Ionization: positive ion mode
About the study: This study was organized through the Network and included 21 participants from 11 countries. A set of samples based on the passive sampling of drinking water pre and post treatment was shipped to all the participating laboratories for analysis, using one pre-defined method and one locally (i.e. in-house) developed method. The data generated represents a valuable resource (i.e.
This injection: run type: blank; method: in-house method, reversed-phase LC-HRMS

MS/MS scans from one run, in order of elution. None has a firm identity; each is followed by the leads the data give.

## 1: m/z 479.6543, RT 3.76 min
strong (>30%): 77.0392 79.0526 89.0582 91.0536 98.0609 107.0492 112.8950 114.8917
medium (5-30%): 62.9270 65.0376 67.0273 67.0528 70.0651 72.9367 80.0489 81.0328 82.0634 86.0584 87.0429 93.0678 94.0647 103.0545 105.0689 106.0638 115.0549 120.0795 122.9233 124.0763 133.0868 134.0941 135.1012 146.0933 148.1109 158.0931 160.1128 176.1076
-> Small ions: 135.1012 C6H15O3+, 107.0492 C7H7O+, 103.0545 C8H7+, 70.0651 C4H8N+. Possible markers: 70.0651 (proline immonium). No confident formula. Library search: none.

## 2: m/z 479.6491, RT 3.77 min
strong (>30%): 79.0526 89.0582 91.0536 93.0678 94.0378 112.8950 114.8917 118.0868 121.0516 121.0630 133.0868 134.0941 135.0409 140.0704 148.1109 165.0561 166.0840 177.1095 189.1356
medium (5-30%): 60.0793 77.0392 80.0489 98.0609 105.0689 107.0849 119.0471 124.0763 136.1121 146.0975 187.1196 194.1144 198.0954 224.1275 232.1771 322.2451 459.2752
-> Small ions: 140.0704 C7H10NO2+, 136.1121 C9H14N+, 118.0868 C5H12NO2+. No confident formula. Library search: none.

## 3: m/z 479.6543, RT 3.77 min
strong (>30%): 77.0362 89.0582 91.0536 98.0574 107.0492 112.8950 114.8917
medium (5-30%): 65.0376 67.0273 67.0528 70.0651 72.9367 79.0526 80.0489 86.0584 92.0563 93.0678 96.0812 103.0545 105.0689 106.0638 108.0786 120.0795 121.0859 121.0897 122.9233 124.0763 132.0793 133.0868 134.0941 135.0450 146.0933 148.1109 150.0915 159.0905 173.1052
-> Small ions: 150.0915 C9H12NO+, 121.0859 C5H13O3+, 107.0492 C7H7O+, 103.0545 C8H7+, 96.0812 C6H10N+, 70.0651 C4H8N+. No confident formula. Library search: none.

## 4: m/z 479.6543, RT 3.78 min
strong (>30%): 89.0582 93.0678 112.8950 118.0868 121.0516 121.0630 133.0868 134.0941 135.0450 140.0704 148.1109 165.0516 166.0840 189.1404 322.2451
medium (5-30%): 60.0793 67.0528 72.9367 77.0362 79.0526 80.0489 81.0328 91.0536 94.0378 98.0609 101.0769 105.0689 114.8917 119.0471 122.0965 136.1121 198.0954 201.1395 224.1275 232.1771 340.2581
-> Small ions: 140.0704 C7H10NO2+, 136.1121 C9H14N+, 122.0965 C8H12N+, 118.0868 C5H12NO2+. No confident formula. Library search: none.

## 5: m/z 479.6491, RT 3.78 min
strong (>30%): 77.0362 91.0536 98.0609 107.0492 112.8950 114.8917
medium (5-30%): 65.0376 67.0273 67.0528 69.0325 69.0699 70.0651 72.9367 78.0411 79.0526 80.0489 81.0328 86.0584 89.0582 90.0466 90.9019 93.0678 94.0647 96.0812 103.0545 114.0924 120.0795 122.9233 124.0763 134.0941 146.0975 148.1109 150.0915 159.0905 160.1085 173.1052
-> Small ions: 160.1085 C6H14N3O2+, 150.0915 C9H12NO+, 107.0492 C7H7O+, 103.0545 C8H7+, 96.0812 C6H10N+, 70.0651 C4H8N+, 69.0699 C5H9+. No confident formula. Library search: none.

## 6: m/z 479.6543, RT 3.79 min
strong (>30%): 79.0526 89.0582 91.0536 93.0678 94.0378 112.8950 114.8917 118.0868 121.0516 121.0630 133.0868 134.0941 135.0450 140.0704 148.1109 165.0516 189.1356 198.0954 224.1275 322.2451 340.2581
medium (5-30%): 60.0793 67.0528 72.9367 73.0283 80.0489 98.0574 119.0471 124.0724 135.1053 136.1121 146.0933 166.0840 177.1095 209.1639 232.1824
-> Small ions: 140.0704 C7H10NO2+, 136.1121 C9H14N+, 118.0868 C5H12NO2+, 73.0283 C3H5O2+. No confident formula. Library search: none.

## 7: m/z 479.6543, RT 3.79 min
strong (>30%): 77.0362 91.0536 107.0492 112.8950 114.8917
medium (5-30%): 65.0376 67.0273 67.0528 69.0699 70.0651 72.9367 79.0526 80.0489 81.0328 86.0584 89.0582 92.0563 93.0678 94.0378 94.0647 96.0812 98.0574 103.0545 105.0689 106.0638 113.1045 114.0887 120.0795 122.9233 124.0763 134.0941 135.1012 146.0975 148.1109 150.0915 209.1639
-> Small ions: 150.0915 C9H12NO+, 135.1012 C6H15O3+, 107.0492 C7H7O+, 103.0545 C8H7+, 96.0812 C6H10N+, 70.0651 C4H8N+, 69.0699 C5H9+. No confident formula. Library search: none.

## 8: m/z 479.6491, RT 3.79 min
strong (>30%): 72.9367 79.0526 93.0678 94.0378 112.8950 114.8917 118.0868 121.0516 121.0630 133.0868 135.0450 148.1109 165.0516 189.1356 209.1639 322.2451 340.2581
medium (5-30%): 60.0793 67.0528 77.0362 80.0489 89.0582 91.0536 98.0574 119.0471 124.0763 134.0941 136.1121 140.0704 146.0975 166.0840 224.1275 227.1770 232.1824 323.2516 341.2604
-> Small ions: 140.0704 C7H10NO2+, 136.1121 C9H14N+, 118.0868 C5H12NO2+. No confident formula. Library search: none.

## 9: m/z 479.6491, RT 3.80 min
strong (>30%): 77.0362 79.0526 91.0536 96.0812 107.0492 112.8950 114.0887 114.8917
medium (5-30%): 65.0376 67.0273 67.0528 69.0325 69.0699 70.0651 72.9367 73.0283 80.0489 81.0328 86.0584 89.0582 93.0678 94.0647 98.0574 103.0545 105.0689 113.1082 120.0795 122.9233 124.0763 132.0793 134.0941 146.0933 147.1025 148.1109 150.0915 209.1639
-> Small ions: 150.0915 C9H12NO+, 107.0492 C7H7O+, 103.0545 C8H7+, 96.0812 C6H10N+, 73.0283 C3H5O2+, 70.0651 C4H8N+, 69.0699 C5H9+. No confident formula. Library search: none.

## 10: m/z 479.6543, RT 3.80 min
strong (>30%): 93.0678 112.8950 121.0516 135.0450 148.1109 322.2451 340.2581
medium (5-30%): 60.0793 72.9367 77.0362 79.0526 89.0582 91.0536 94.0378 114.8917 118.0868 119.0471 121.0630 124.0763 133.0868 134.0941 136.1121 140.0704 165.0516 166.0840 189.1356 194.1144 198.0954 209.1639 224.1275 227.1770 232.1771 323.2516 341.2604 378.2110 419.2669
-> Small ions: 140.0704 C7H10NO2+, 136.1121 C9H14N+, 118.0868 C5H12NO2+. No confident formula. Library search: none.

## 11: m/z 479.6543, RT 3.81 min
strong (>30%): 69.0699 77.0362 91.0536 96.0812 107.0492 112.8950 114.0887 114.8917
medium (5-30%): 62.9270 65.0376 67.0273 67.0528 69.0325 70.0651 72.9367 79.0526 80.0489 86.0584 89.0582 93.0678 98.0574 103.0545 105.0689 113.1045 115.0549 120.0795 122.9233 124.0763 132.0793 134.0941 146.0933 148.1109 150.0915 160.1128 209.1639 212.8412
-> Small ions: 150.0915 C9H12NO+, 107.0492 C7H7O+, 103.0545 C8H7+, 96.0812 C6H10N+, 70.0651 C4H8N+, 69.0699 C5H9+. No confident formula. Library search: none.

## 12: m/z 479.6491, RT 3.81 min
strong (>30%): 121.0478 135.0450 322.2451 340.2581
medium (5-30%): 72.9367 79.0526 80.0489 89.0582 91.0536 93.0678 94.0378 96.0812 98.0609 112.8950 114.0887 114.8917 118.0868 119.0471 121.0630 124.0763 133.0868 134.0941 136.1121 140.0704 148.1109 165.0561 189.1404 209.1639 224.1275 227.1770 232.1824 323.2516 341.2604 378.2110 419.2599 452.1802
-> Small ions: 140.0704 C7H10NO2+, 136.1121 C9H14N+, 118.0868 C5H12NO2+, 96.0812 C6H10N+. No confident formula. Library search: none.

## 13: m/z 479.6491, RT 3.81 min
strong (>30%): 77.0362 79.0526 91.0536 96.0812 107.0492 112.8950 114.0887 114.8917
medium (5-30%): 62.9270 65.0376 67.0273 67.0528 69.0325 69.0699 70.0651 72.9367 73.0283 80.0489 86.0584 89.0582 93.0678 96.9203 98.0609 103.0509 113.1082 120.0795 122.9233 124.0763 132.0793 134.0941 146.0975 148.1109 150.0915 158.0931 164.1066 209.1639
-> Small ions: 150.0915 C9H12NO+, 107.0492 C7H7O+, 96.0812 C6H10N+, 73.0283 C3H5O2+, 70.0651 C4H8N+, 69.0699 C5H9+. No confident formula. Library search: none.

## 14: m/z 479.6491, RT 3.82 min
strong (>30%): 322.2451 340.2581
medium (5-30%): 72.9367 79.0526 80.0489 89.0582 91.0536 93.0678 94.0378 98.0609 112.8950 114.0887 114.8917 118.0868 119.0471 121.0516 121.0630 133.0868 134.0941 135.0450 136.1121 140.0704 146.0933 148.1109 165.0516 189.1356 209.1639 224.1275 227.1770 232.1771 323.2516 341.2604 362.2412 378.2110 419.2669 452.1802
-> Small ions: 140.0704 C7H10NO2+, 136.1121 C9H14N+, 118.0868 C5H12NO2+. No confident formula. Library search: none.

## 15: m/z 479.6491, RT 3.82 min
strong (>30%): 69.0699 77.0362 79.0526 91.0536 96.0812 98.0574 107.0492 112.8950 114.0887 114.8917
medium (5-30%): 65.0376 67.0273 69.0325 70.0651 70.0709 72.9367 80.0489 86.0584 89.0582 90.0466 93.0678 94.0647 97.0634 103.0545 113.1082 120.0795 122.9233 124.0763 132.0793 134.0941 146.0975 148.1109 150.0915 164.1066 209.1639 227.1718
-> Small ions: 150.0915 C9H12NO+, 107.0492 C7H7O+, 103.0545 C8H7+, 96.0812 C6H10N+, 70.0651 C4H8N+, 69.0699 C5H9+. No confident formula. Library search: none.
